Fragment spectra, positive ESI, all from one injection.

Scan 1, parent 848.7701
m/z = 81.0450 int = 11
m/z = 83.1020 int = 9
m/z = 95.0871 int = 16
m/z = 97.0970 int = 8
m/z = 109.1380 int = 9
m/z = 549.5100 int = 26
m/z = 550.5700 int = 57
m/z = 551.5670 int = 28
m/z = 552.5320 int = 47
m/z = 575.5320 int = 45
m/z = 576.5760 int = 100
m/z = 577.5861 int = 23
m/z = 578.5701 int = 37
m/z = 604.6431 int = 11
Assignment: Ion formula probably C53H102NO6+. RT = 42.6 min

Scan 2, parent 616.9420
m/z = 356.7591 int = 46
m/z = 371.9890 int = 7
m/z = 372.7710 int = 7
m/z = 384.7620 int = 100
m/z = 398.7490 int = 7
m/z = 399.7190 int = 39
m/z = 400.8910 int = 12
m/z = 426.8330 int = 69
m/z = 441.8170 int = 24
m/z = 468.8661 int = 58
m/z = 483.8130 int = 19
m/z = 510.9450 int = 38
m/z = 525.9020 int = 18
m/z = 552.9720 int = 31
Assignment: Reads as inorganic or metal-containing ion. Estimated probability 0.65. RT = 42.6 min

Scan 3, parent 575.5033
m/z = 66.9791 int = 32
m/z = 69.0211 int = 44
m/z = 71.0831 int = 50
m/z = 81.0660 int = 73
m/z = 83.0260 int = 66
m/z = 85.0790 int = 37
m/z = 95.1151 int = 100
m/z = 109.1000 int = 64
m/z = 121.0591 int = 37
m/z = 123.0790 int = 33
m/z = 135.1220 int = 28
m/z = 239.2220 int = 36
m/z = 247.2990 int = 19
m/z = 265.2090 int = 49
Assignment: The ion is C37H67O4+. A better scan would help confirm this. Some main peaks are unassigned, so the spectrum may be mixed. RT = 42.7 min

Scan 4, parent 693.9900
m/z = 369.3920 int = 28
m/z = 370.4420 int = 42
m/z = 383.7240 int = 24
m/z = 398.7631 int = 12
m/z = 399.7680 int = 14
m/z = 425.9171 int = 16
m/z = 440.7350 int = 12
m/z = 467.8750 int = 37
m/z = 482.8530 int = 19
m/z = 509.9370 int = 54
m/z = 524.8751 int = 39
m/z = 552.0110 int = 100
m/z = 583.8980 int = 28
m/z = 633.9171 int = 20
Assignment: Reads as inorganic or metal-containing ion. Estimated probability 0.65. RT = 42.7 min

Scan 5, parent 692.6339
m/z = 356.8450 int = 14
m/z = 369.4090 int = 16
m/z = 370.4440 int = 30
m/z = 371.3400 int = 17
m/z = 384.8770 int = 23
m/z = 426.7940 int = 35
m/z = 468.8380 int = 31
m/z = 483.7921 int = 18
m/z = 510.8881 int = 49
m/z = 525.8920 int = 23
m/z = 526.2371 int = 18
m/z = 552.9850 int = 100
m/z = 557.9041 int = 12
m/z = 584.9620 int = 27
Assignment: Ion formula probably C47H82NO2+. Some main peaks are unassigned, so the spectrum may be mixed. RT = 42.7 min

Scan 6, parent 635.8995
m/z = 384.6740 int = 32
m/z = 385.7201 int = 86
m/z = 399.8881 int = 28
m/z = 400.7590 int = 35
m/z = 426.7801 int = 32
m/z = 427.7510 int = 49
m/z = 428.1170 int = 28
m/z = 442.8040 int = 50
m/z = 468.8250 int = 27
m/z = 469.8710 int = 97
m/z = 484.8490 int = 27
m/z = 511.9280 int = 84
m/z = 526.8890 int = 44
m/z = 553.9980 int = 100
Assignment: Reads as inorganic or metal-containing ion. Estimated probability 0.65. RT = 42.7 min

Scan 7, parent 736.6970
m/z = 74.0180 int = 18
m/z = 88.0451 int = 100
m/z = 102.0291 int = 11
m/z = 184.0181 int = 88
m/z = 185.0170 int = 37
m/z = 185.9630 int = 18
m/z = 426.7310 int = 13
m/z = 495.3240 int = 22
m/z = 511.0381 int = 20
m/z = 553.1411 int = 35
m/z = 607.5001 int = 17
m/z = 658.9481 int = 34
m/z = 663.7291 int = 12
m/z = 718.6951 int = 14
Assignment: Ion formula probably C50H90NO2+. Some main peaks are unassigned, so the spectrum may be mixed. RT = 42.7 min

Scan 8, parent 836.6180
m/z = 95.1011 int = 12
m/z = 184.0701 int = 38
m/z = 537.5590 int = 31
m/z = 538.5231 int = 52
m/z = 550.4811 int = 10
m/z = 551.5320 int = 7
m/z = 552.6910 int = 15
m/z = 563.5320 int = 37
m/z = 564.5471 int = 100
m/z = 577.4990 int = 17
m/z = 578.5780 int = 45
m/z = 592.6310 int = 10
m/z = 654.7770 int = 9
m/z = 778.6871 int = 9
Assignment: A weak lead: PC 40:5, C48H86NO8P, [M+H]+. Estimated probability 0.57. RT = 42.7 min.
Peak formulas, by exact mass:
- 537.5590 = C36H73O2+
- 550.4811 = C34H64NO4+
- 564.5471 = C40H70N+

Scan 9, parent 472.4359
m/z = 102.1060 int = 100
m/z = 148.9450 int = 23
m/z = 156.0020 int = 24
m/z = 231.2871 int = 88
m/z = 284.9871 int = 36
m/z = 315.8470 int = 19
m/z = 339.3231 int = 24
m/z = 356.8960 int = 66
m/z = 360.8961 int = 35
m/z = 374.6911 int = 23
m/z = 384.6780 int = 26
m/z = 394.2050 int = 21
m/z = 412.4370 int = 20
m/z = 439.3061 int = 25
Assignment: Ion formula probably C28H58NO4+. Some main peaks are unassigned, so the spectrum may be mixed. RT = 42.7 min

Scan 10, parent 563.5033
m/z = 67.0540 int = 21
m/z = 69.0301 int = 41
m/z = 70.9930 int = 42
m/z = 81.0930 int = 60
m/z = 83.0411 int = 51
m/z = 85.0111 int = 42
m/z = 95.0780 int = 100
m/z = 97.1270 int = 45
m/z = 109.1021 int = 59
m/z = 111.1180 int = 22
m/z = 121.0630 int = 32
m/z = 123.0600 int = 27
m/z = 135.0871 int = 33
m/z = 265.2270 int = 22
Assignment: Ion formula probably C36H67O4+. A better scan would help confirm this. RT = 42.7 min

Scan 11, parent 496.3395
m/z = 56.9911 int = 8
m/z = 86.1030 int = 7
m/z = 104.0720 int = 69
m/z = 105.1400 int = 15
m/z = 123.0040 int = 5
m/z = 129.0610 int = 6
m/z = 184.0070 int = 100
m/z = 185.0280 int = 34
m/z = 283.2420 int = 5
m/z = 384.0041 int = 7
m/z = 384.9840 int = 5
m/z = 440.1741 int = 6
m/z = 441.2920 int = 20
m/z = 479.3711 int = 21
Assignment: Ion formula probably C24H51NO7P+. RT = 42.7 min

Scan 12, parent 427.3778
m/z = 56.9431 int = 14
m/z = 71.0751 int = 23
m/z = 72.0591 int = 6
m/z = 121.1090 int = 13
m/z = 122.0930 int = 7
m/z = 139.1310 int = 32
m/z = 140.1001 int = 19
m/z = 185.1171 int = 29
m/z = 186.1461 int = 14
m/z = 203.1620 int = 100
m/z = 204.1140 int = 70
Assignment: The ion is C26H51O4+. A better scan would help confirm this. Some main peaks are unassigned, so the spectrum may be mixed. RT = 42.7 min

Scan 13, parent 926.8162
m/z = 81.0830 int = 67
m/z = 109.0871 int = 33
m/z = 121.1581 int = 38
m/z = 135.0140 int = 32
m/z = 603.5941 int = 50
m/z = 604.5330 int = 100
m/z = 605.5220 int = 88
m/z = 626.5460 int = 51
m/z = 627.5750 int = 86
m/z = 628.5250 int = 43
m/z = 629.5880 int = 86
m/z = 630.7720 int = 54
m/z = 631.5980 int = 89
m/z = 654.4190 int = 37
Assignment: Ion formula probably C59H108NO6+. RT = 42.7 min

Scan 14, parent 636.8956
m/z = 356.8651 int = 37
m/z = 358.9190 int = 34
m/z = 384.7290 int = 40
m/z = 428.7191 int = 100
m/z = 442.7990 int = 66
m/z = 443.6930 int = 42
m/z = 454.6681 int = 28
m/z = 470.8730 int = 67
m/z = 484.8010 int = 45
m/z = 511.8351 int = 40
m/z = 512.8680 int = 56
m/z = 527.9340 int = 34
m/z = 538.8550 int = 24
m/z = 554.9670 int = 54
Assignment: Reads as inorganic or metal-containing ion. Estimated probability 0.65. RT = 42.7 min

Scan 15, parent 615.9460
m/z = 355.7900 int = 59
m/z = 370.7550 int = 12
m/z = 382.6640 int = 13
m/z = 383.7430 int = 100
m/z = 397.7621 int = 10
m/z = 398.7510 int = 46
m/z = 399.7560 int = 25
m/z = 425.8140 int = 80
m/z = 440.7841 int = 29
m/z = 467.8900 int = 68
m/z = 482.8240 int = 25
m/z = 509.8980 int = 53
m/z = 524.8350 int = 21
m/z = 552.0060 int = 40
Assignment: Reads as inorganic or metal-containing ion. Estimated probability 0.65. RT = 42.7 min

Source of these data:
Sample origin: Homo sapiens
Instrument: Orbitrap Eclipse
Material: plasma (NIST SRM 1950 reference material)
Method: MS/MS in quadrupole linear ion trap
Title: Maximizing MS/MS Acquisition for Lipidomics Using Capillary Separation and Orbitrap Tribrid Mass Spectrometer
